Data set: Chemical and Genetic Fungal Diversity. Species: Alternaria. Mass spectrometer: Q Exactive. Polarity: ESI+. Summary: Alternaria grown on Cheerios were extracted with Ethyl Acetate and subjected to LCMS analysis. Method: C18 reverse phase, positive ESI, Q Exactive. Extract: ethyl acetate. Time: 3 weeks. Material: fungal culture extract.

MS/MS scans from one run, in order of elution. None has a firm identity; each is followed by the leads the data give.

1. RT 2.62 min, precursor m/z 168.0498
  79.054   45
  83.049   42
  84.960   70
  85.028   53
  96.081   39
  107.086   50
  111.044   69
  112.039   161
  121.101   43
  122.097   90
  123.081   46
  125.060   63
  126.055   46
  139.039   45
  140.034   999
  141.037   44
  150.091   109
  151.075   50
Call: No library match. No formula scored well.

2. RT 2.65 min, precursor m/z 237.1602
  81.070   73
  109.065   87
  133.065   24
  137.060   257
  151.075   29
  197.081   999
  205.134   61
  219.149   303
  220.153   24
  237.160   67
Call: Best ion formula, uncertain: C13H21N2O2+. Much of the strong signal is not assigned to this ion.

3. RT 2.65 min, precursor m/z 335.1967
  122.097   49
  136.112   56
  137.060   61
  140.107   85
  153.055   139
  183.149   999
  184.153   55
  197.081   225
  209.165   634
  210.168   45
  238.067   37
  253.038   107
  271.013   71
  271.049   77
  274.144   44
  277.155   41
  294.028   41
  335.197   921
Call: C18H27N2O4+; most likely C18H26N2O4 as [M+H]+. No structure assigned.

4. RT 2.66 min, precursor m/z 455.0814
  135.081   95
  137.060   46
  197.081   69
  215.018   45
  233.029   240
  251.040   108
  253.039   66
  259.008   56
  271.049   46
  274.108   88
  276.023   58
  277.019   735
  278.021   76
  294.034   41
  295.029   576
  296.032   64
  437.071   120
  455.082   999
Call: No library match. Candidate ion formulas, none certain: C13H20N4O12P+ 0.55. Top candidate: [M+H]+ of C13H19N4O12P. Precursor loses H2O to 437.071. Low-mass fragments fit 137.060 C8H9O2+, 135.081 C9H11O+.

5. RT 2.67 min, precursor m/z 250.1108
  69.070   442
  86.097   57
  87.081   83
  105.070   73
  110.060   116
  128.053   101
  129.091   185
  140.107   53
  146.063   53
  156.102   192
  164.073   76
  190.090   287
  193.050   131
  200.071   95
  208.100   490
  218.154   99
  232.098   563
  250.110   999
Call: C10H20NO4S+; most likely C10H19NO4S as [M+H]+. No structure assigned.

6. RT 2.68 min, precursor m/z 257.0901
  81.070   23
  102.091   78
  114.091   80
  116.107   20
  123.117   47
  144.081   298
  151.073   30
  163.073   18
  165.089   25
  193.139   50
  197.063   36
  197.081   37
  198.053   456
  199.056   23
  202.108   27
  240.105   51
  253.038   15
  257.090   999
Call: Tentatively N-[3-(2-formamidophenyl)-3-oxopropyl]acetamide, CC(=O)NCCC(=O)c1ccccc1NC=O (C12H14N2O3, [M+Na]+). Likely class: Organooxygen compounds. This ion alone may not settle the call.

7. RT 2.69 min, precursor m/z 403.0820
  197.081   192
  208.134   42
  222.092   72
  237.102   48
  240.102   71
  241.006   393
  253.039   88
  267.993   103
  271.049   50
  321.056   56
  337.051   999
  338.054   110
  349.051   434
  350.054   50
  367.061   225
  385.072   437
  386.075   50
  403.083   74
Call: Likely metal adduct ion.

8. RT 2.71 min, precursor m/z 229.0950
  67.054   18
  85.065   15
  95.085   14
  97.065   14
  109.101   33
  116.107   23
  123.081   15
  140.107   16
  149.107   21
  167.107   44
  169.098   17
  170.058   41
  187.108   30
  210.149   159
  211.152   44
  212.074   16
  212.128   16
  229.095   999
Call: Ion formula C11H14N2NaO2+; adduct and structure open. This ion alone may not settle the call.

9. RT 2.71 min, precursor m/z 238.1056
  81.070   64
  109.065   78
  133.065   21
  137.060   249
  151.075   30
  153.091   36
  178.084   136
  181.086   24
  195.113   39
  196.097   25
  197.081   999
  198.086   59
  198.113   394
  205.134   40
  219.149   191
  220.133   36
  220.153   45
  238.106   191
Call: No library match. No formula scored well. Precursor loses C2H4O2 to 178.084. Low-mass fragments fit 137.060 C8H9O2+, 109.065 C7H9O+, 81.070 C6H9+.

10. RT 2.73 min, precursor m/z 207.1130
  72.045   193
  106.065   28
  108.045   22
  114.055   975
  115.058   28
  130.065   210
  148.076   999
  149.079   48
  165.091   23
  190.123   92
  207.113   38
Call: Tentatively N-Acetylkynuramine, CC(=O)NCCC(=O)c1ccccc1N (C11H14N2O2, [M+H]+).
Candidates for C11H14N2O2 [M+H]+, with the chance of each: N-Acetylkynuramine, CC(=O)NCCC(=O)c1ccccc1N, p=66%; not listed, p=34%

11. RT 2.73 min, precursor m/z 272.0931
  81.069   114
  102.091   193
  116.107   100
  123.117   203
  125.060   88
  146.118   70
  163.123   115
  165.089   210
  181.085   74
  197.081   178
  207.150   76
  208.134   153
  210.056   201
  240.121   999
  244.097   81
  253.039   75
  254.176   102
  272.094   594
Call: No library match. No formula scored well. Low-mass fragments fit 125.060 C7H9O2+, 116.107 C6H14NO+, 102.091 C5H12NO+.

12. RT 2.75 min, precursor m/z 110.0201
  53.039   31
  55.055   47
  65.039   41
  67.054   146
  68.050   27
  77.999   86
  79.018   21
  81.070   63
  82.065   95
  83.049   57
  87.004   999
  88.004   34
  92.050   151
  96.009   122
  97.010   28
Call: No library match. No formula scored well.

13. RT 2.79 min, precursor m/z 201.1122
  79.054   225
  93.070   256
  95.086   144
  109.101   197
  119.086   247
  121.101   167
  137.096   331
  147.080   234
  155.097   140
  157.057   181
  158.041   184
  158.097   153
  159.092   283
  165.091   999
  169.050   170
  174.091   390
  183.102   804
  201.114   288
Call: C10H17O4+; most likely C10H16O4 as [M+H]+. No structure assigned.

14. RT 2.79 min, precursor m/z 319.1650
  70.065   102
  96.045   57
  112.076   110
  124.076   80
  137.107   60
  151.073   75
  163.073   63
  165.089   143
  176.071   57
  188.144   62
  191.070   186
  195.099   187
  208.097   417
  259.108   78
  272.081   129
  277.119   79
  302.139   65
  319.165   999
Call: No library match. No formula scored well. Precursor loses NH3 to 302.139, C3H6 to 277.119. Low-mass fragments fit 124.076 C7H10NO+, 112.076 C6H10NO+, 70.065 C4H8N+.

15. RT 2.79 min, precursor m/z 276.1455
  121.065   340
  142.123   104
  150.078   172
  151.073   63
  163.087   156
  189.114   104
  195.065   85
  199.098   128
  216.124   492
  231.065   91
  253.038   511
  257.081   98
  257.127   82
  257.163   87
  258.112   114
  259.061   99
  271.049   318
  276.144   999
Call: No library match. No formula scored well. Precursor loses C2H4O2 to 216.124. Low-mass fragments fit 150.078 C6H8N5+, 142.123 C8H16NO+.
